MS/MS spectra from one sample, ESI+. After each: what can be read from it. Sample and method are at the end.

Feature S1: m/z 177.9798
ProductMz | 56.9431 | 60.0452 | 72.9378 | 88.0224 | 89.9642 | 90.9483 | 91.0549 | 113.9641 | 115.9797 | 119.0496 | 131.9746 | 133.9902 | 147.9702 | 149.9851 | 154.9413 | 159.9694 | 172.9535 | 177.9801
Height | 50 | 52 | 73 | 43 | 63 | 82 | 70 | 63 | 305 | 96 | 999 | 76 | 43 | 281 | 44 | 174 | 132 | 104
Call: Likely inorganic or metal-containing ion. Observed at 0.3 min.

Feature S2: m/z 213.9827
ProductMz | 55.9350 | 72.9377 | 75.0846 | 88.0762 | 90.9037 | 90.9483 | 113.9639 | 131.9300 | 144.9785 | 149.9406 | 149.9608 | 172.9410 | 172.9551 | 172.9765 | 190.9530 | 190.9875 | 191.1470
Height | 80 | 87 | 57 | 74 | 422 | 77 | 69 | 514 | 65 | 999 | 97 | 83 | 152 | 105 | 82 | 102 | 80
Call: Likely inorganic or metal-containing ion. Observed at 2.0 min.

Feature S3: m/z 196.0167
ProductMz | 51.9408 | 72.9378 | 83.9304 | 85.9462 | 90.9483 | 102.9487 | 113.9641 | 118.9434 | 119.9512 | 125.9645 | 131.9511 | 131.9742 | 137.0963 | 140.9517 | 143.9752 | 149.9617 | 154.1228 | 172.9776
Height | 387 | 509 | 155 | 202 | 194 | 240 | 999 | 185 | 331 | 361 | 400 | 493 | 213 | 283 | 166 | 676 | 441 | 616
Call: Likely inorganic or metal-containing ion. Observed at 2.2 min.

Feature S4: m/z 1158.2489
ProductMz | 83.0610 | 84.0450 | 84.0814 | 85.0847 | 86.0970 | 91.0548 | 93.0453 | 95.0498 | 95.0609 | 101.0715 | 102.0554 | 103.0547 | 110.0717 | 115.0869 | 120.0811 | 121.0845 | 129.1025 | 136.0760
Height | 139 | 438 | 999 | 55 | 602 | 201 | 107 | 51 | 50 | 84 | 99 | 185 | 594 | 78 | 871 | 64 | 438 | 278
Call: Fragments with one fitting formula: 120.0811 C8H10N+, 115.0869 C5H11N2O+, 110.0717 C5H8N3+, 103.0547 C8H7+, 102.0554 C4H8NO2+, 101.0715 C4H9N2O+, 95.0609 C5H7N2+, 95.0498 C6H7O+, 93.0453 C5H5N2+, 91.0548 C7H7+, 86.0970 C5H12N+, 84.0814 C5H10N+, 84.0450 C4H6NO+, 83.0610 C4H7N2+. Commonly read as 120.0811 (phenylalanine immonium), 110.0717 (histidine immonium), 91.0548 (benzyl or tropylium), though other structures fit. Observed at 2.5 min.

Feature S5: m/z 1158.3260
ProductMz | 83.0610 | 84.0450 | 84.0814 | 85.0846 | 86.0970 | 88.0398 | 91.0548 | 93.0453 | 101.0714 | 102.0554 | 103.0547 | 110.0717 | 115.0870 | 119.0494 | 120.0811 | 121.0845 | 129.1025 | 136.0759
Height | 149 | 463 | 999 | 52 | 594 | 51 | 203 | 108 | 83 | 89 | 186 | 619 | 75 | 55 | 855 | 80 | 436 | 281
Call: Fragments with one fitting formula: 120.0811 C8H10N+, 115.0870 C5H11N2O+, 110.0717 C5H8N3+, 103.0547 C8H7+, 102.0554 C4H8NO2+, 101.0714 C4H9N2O+, 93.0453 C5H5N2+, 91.0548 C7H7+, 88.0398 C3H6NO2+, 86.0970 C5H12N+, 84.0814 C5H10N+, 84.0450 C4H6NO+, 83.0610 C4H7N2+. Commonly read as 120.0811 (phenylalanine immonium), 110.0717 (histidine immonium), 91.0548 (benzyl or tropylium), though other structures fit. Observed at 2.5 min.

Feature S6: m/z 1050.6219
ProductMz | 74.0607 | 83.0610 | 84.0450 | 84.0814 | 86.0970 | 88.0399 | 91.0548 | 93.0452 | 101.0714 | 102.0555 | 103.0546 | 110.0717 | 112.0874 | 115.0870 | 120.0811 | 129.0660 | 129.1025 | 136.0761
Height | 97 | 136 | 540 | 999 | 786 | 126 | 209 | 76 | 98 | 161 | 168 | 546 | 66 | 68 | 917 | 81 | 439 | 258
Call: Fragments with one fitting formula: 136.0761 C8H10NO+, 129.0660 C5H9N2O2+, 120.0811 C8H10N+, 115.0870 C5H11N2O+, 112.0874 C5H10N3+, 110.0717 C5H8N3+, 103.0546 C8H7+, 102.0555 C4H8NO2+, 101.0714 C4H9N2O+, 93.0452 C5H5N2+, 91.0548 C7H7+, 88.0399 C3H6NO2+, 86.0970 C5H12N+, 84.0814 C5H10N+, 84.0450 C4H6NO+, 83.0610 C4H7N2+, 74.0607 C3H8NO+. Commonly read as 136.0761 (tyrosine immonium), 120.0811 (phenylalanine immonium), 110.0717 (histidine immonium), though other structures fit. Observed at 2.5 min.

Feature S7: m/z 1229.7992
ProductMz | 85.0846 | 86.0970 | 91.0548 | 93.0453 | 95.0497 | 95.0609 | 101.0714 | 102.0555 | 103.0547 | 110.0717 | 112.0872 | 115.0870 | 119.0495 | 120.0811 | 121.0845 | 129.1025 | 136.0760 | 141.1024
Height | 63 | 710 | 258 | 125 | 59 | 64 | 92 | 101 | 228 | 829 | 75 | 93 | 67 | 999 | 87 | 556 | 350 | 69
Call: Fragments with one fitting formula: 120.0811 C8H10N+, 115.0870 C5H11N2O+, 112.0872 C5H10N3+, 110.0717 C5H8N3+, 103.0547 C8H7+, 102.0555 C4H8NO2+, 101.0714 C4H9N2O+, 95.0609 C5H7N2+, 95.0497 C6H7O+, 93.0453 C5H5N2+, 91.0548 C7H7+, 86.0970 C5H12N+. Commonly read as 120.0811 (phenylalanine immonium), 110.0717 (histidine immonium), 91.0548 (benzyl or tropylium), though other structures fit. Observed at 2.5 min.

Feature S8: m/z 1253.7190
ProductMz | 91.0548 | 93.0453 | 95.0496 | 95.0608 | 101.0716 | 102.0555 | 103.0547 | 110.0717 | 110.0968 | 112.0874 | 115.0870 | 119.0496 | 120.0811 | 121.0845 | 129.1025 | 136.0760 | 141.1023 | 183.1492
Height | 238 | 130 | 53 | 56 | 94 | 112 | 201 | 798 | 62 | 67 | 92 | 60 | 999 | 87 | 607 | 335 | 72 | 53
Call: Fragments with one fitting formula: 120.0811 C8H10N+, 115.0870 C5H11N2O+, 112.0874 C5H10N3+, 110.0968 C7H12N+, 110.0717 C5H8N3+, 103.0547 C8H7+, 102.0555 C4H8NO2+, 101.0716 C4H9N2O+, 95.0608 C5H7N2+, 95.0496 C6H7O+, 93.0453 C5H5N2+, 91.0548 C7H7+. Commonly read as 120.0811 (phenylalanine immonium), 110.0717 (histidine immonium), 91.0548 (benzyl or tropylium), though other structures fit. Observed at 2.5 min.

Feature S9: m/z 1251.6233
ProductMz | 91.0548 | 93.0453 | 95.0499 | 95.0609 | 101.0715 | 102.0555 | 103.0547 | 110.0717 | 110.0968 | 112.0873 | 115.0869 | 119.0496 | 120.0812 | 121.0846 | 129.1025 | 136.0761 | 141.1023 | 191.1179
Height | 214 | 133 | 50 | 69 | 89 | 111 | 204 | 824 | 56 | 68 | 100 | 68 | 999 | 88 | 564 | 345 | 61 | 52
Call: Fragments with one fitting formula: 120.0812 C8H10N+, 115.0869 C5H11N2O+, 112.0873 C5H10N3+, 110.0968 C7H12N+, 110.0717 C5H8N3+, 103.0547 C8H7+, 102.0555 C4H8NO2+, 101.0715 C4H9N2O+, 95.0609 C5H7N2+, 95.0499 C6H7O+, 93.0453 C5H5N2+, 91.0548 C7H7+. Commonly read as 120.0812 (phenylalanine immonium), 110.0717 (histidine immonium), 91.0548 (benzyl or tropylium), though other structures fit. Observed at 2.5 min.

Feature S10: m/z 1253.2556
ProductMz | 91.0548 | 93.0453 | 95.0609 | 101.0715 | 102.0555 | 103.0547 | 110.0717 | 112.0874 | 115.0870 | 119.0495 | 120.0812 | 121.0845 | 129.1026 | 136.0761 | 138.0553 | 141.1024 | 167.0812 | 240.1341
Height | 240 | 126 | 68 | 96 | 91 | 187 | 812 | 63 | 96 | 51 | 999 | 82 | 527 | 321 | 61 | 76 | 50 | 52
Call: Fragments with one fitting formula: 136.0761 C8H10NO+, 120.0812 C8H10N+, 115.0870 C5H11N2O+, 112.0874 C5H10N3+, 110.0717 C5H8N3+, 103.0547 C8H7+, 102.0555 C4H8NO2+, 101.0715 C4H9N2O+, 95.0609 C5H7N2+, 93.0453 C5H5N2+, 91.0548 C7H7+. Commonly read as 136.0761 (tyrosine immonium), 120.0812 (phenylalanine immonium), 110.0717 (histidine immonium), though other structures fit. Observed at 2.5 min.

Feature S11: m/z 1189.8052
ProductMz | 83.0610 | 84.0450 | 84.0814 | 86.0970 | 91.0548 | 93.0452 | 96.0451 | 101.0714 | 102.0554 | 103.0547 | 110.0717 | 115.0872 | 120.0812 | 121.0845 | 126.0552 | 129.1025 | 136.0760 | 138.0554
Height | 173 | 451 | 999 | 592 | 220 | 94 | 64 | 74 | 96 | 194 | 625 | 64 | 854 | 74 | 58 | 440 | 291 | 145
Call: Fragments with one fitting formula: 138.0554 C7H8NO2+, 120.0812 C8H10N+, 115.0872 C5H11N2O+, 110.0717 C5H8N3+, 103.0547 C8H7+, 102.0554 C4H8NO2+, 101.0714 C4H9N2O+, 96.0451 C5H6NO+, 93.0452 C5H5N2+, 91.0548 C7H7+, 86.0970 C5H12N+, 84.0814 C5H10N+, 84.0450 C4H6NO+, 83.0610 C4H7N2+. Commonly read as 120.0812 (phenylalanine immonium), 110.0717 (histidine immonium), 91.0548 (benzyl or tropylium), though other structures fit. Observed at 2.5 min.

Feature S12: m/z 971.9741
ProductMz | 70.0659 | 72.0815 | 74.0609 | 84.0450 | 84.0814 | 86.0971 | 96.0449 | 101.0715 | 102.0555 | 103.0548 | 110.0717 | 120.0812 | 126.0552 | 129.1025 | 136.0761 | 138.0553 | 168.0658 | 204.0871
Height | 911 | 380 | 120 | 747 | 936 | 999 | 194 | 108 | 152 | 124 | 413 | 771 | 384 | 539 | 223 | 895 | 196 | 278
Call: Fragments with one fitting formula: 136.0761 C8H10NO+, 120.0812 C8H10N+, 110.0717 C5H8N3+, 103.0548 C8H7+, 102.0555 C4H8NO2+, 101.0715 C4H9N2O+, 96.0449 C5H6NO+, 86.0971 C5H12N+, 84.0814 C5H10N+, 84.0450 C4H6NO+, 74.0609 C3H8NO+, 72.0815 C4H10N+, 70.0659 C4H8N+. Commonly read as 136.0761 (tyrosine immonium), 120.0812 (phenylalanine immonium), 110.0717 (histidine immonium), though other structures fit. Observed at 2.5 min.

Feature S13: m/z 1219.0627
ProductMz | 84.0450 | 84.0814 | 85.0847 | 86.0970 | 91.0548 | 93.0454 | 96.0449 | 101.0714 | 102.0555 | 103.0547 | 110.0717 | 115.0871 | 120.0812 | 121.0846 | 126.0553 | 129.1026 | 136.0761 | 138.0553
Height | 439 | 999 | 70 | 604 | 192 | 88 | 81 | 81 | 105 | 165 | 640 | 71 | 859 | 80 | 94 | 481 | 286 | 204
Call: Fragments with one fitting formula: 126.0553 C6H8NO2+, 120.0812 C8H10N+, 115.0871 C5H11N2O+, 110.0717 C5H8N3+, 103.0547 C8H7+, 102.0555 C4H8NO2+, 101.0714 C4H9N2O+, 96.0449 C5H6NO+, 93.0454 C5H5N2+, 91.0548 C7H7+, 86.0970 C5H12N+, 84.0814 C5H10N+, 84.0450 C4H6NO+. Commonly read as 120.0812 (phenylalanine immonium), 110.0717 (histidine immonium), 91.0548 (benzyl or tropylium), though other structures fit. Observed at 2.6 min.

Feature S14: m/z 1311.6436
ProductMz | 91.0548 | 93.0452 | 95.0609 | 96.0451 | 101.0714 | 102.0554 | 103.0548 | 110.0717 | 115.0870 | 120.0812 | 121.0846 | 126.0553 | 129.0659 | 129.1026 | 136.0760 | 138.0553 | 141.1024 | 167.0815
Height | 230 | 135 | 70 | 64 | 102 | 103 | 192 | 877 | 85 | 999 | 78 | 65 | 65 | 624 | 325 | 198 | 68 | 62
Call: Fragments with one fitting formula: 129.0659 C5H9N2O2+, 120.0812 C8H10N+, 115.0870 C5H11N2O+, 110.0717 C5H8N3+, 103.0548 C8H7+, 102.0554 C4H8NO2+, 101.0714 C4H9N2O+, 96.0451 C5H6NO+, 95.0609 C5H7N2+, 93.0452 C5H5N2+, 91.0548 C7H7+. Commonly read as 120.0812 (phenylalanine immonium), 110.0717 (histidine immonium), 91.0548 (benzyl or tropylium), though other structures fit. Observed at 2.6 min.

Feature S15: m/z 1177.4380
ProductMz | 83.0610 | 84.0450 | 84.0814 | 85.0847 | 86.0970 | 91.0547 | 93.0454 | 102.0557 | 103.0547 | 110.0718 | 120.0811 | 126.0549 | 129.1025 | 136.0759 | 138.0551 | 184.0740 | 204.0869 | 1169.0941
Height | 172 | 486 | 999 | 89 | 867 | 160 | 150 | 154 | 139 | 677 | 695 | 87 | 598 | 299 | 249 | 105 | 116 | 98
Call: Fragments with one fitting formula: 120.0811 C8H10N+, 110.0718 C5H8N3+, 103.0547 C8H7+, 102.0557 C4H8NO2+, 93.0454 C5H5N2+, 91.0547 C7H7+, 86.0970 C5H12N+, 84.0814 C5H10N+, 84.0450 C4H6NO+, 83.0610 C4H7N2+. Commonly read as 120.0811 (phenylalanine immonium), 110.0718 (histidine immonium), 91.0547 (benzyl or tropylium), though other structures fit. Observed at 2.8 min.

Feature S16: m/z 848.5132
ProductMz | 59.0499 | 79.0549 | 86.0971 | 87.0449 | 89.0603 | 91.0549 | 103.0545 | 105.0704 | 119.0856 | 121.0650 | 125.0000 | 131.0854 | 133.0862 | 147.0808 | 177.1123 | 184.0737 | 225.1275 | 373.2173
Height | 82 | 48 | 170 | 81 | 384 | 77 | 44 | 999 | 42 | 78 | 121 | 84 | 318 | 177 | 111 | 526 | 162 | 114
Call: Fragments with one fitting formula: 131.0854 C10H11+, 105.0704 C8H9+, 91.0549 C7H7+, 89.0603 C4H9O2+, 87.0449 C4H7O2+, 86.0971 C5H12N+, 59.0499 C3H7O+. Commonly read as 89.0603 (polyethylene glycol unit), though other structures fit. Observed at 3.0 min.

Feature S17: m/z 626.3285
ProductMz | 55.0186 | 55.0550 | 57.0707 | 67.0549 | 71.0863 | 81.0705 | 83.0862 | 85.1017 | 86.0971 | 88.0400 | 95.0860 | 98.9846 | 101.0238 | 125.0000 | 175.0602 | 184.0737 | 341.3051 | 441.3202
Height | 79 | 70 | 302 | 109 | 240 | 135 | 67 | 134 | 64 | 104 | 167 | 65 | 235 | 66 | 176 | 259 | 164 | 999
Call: Tentative composition C28H53NO12P+. Observed at 3.1 min.
Peak formulas, by exact mass: 55.0186 = C3H3O+; 55.0550 = C4H7+; 57.0707 = C4H9+; 67.0549 = C5H7+; 71.0863 = C5H11+; 81.0705 = C6H9+; 83.0862 = C6H11+; 85.1017 = C6H13+; 86.0971 = C5H12N+; 88.0400 = C3H6NO2+; 95.0860 = C7H11+; 98.9846 = H4O4P+; 101.0238 = C4H5O3+; 125.0000 = C2H6O4P+; 175.0602 = C7H11O5+; 184.0737 = C5H15NO4P+; 341.3051 = C21H41O3+

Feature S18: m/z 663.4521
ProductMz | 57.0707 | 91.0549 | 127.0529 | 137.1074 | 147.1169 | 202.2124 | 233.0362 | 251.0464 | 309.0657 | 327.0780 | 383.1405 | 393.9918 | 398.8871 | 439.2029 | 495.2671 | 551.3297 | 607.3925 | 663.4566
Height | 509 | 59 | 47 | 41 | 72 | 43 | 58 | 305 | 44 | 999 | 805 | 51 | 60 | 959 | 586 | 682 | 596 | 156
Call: Neutral losses: C4H8 to 607.3925. Fragments with one fitting formula: 147.1169 C11H15+, 91.0549 C7H7+, 57.0707 C4H9+. Observed at 4.2 min.

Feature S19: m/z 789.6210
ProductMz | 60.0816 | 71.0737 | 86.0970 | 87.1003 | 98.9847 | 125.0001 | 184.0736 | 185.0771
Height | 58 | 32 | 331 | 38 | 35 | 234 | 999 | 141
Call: A weak lead: PC 36:1, C44H86NO8P, [M+H]+. What was isolated is the M+1 isotope of that ion. Observed at 4.6 min.

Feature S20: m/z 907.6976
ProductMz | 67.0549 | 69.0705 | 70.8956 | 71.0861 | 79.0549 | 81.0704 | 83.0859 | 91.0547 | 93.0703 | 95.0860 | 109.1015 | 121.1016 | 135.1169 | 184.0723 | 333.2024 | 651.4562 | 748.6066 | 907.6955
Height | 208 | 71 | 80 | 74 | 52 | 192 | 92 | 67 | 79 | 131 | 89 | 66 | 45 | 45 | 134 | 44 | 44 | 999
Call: Fragments with one fitting formula: 135.1169 C10H15+, 121.1016 C9H13+, 109.1015 C8H13+, 95.0860 C7H11+, 93.0703 C7H9+, 91.0547 C7H7+, 83.0859 C6H11+, 81.0704 C6H9+, 79.0549 C6H7+, 71.0861 C5H11+, 69.0705 C5H9+, 67.0549 C5H7+. Commonly read as 91.0547 (benzyl or tropylium), though other structures fit. Observed at 5.0 min.

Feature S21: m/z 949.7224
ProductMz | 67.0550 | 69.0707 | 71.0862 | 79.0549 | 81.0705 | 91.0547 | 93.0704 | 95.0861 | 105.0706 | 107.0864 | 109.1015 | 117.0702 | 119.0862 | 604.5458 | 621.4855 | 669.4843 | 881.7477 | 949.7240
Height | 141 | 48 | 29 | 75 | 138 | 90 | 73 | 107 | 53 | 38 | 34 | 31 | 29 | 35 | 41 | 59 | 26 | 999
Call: Tentative composition C61H98NaO6+. Observed at 5.3 min.
Peak formulas, by exact mass: 67.0550 = C5H7+; 69.0707 = C5H9+; 71.0862 = C5H11+; 79.0549 = C6H7+; 81.0705 = C6H9+; 91.0547 = C7H7+; 93.0704 = C7H9+; 95.0861 = C7H11+; 105.0706 = C8H9+; 107.0864 = C8H11+; 109.1015 = C8H13+; 117.0702 = C9H9+; 119.0862 = C9H11+; 604.5458 = C39H72O4+•; 621.4855 = C39H66NaO4+; 949.7240 = C61H98NaO6+ (precursor)

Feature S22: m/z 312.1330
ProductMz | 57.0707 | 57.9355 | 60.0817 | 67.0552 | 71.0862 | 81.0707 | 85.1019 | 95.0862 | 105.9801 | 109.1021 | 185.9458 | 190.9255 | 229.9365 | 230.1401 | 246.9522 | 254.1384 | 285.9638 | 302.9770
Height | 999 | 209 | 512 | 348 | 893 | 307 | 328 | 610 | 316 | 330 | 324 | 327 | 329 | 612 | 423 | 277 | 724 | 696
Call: Tentative composition C17H18N3O3+. This spectrum alone may not be enough to confirm it. Observed at 5.7 min.

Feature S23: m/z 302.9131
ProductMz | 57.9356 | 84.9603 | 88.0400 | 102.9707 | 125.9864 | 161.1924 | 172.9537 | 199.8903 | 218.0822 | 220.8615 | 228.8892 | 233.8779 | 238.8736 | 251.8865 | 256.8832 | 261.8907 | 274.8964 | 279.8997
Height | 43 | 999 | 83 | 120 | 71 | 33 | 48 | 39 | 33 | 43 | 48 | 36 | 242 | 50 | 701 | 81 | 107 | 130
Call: Likely inorganic or metal-containing ion. Observed at 6.0 min.

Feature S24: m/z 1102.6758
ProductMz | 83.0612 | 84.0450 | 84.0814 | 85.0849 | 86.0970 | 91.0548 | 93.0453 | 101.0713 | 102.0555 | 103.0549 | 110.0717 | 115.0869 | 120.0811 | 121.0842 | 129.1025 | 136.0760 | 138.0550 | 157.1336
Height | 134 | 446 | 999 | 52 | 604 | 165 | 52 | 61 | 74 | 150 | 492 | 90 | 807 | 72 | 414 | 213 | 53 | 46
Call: Fragments with one fitting formula: 120.0811 C8H10N+, 115.0869 C5H11N2O+, 110.0717 C5H8N3+, 103.0549 C8H7+, 102.0555 C4H8NO2+, 101.0713 C4H9N2O+, 93.0453 C5H5N2+, 91.0548 C7H7+, 86.0970 C5H12N+, 84.0814 C5H10N+, 84.0450 C4H6NO+, 83.0612 C4H7N2+. Commonly read as 120.0811 (phenylalanine immonium), 110.0717 (histidine immonium), 91.0548 (benzyl or tropylium), though other structures fit. Observed at 6.0 min.

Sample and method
MS platform: Q Exactive Plus
Run type: blank
Method: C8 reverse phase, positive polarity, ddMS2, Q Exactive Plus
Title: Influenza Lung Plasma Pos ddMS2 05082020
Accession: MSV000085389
